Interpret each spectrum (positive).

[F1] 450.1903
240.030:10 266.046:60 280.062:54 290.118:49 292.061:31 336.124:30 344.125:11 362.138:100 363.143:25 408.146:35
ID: Ion formula probably C23H32NO6S+. This scan alone may not settle the call. Confidence 0.69. Retention time: 5.9 min.
Assigned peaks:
  m/z 336.124 C20H18NO4+ (loss of C3H14O2S)
  m/z 408.146 C20H26NO6S+ (loss of C3H6)

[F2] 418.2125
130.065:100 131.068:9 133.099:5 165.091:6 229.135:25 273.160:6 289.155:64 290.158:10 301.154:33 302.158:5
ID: Ion C25H28N3O3+, likely [M+H]+ of C25H27N3O3; structure open. Confidence 0.86. Retention time: 5.9 min.
Assigned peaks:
  m/z 130.065 C9H8N+
  m/z 133.099 C5H13N2O2+
  m/z 229.135 C14H17N2O+ (loss of C11H11NO2)
  m/z 273.160 C16H21N2O2+ (loss of C9H7NO)
  m/z 289.155 C16H21N2O3+ (loss of C9H7N)
  m/z 301.154 C17H21N2O3+ (loss of C8H7N)

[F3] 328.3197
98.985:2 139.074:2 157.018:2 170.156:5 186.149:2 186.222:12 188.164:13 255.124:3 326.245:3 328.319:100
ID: Ion formula probably C20H42NO2+. Confidence 0.66. Retention time: 6.0 min.
Assigned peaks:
  m/z 170.156 C10H20NO+ (loss of C10H22O)
  m/z 186.149 C10H20NO2+ (loss of C10H22)
  m/z 186.222 C12H28N+ (loss of C8H14O2)
  m/z 188.164 C10H22NO2+ (loss of C10H20)
  m/z 328.319 C20H42NO2+ (precursor)

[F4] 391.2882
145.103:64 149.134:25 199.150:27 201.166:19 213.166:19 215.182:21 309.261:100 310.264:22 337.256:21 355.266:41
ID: Tentatively 12-Ketolithocholic acid, CC(CCC(=O)O)C1CCC2C3CCC4CC(O)CCC4(C)C3CC(=O)C12C (C24H38O4, [M+H]+). Likely class: Steroids and steroid derivatives. Confidence 0.56. Retention time: 6.2 min.
Assigned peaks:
  m/z 145.103 C11H13+
  m/z 149.134 C11H17+
  m/z 199.150 C15H19+ (loss of C9H20O4)
  m/z 201.166 C15H21+ (loss of C9H18O4)
  m/z 213.166 C16H21+ (loss of C8H18O4)
  m/z 215.182 C16H23+ (loss of C8H16O4)
  m/z 309.261 C23H33+ (loss of CH6O4)
  m/z 337.256 C24H33O+ (loss of 3 H2O)
  m/z 355.266 C24H35O2+ (loss of 2 H2O)
Structure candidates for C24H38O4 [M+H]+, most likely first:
  12-Ketolithocholic acid, CC(CCC(=O)O)C1CCC2C3CCC4CC(O)CCC4(C)C3CC(=O)C12C (0.56)
  CC(CC(O)C(=O)O)C1CCC2C3CCC4CCCCC4(C)C3CC(=O)C12C (0.05)
  7beta-Hydroxy-12-oxo-5beta-cholan-24-oic Acid, CC(CCC(=O)O)C1CCC2C3C(O)CC4CCCCC4(C)C3CC(=O)C12C (0.04)
  something else (0.35)

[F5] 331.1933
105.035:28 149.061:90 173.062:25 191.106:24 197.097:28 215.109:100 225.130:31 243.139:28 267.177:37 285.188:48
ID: Tentatively Carnosol, CC(C)c1cc2c(c(O)c1O)C13CCCC(C)(C)C1CC2OC3=O or a related isomer (C20H26O4, [M+H]+). Likely class: Prenol lipids. Confidence 0.56. Retention time: 6.6 min.
Assigned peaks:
  m/z 105.035 C7H5O+
  m/z 149.061 C9H9O2+ (loss of C11H18O2)
  m/z 173.062 C11H9O2+ (loss of C9H18O2)
  m/z 191.106 C12H15O2+ (loss of C8H12O2)
  m/z 197.097 C14H13O+ (loss of C6H14O3)
  m/z 215.109 C14H15O2+ (loss of C6H12O2)
  m/z 225.130 C16H17O+ (loss of C4H10O3)
  m/z 243.139 C16H19O2+ (loss of C4H8O2)
  m/z 267.177 C19H23O+ (loss of CH2O2 + H2O)
  m/z 285.188 C19H25O2+ (loss of CH2O2)
Structure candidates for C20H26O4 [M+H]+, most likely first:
  Carnosol, CC(C)c1cc2c(c(O)c1O)C13CCCC(C)(C)C1CC2OC3=O (0.35)
  CC(C)c1cc(O)c2c(c1O)C1CC3C(C)(C)CCCC23C(=O)O1 (0.07)
  CC(C)c1cc2c(c(O)c1O)C1C3CCC(C)(C)C1CC2OC3=O (0.06)
  CC(C)c1cc2c(c(O)c1O)C13CCCC(C)(COC1=O)C3CC2 (0.05)
  CC(C)C1=CC(=O)C2=C(CCC3C(C)(C)CCCC23C(=O)O)C1=O (0.04)
  something else (0.43)

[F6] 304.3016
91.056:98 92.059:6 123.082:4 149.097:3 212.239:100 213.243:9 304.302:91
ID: [M]+ of C21H38N; probably Benzododecinium, CCCCCCCCCCCC[N+](C)(C)Cc1ccccc1 or a near isomer. Likely class: Benzene and substituted derivatives. Confidence 0.86. Retention time: 6.9 min.
Assigned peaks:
  m/z 91.056 C7H7+
  m/z 212.239 C14H30N+ (loss of C7H8)
  m/z 304.302 C21H38N+ (precursor)
Structure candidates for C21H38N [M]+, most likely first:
  Benzododecinium, CCCCCCCCCCCC[N+](C)(C)Cc1ccccc1 (0.86)
  something else (0.14)

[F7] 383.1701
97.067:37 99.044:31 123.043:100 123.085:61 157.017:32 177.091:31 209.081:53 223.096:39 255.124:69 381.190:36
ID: Ion formula probably C19H27O8+. This scan alone may not settle the call. Confidence 0.78. Retention time: 7.4 min.
Assigned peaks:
  m/z 97.067 C6H9O+
  m/z 99.044 C5H7O2+
  m/z 177.091 C11H13O2+
  m/z 209.081 C11H13O4+ (loss of C8H14O4)
  m/z 223.096 C12H15O4+ (loss of C7H12O4)
  m/z 255.124 C13H19O5+ (loss of C6H8O3)

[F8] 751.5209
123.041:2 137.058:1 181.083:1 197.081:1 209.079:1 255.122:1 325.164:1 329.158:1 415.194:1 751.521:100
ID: Ion formula probably C37H76NaO13+. Another ion of the same compound would help confirm this. Confidence 0.59. Retention time: 7.6 min.

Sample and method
Organism: Homo sapiens
MS platform: maXis
Study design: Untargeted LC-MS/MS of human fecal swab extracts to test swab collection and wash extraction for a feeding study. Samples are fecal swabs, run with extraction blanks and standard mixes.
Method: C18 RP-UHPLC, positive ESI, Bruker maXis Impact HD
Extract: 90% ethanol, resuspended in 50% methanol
Material: feces (swab extract)
Dataset: feeding study
Accession: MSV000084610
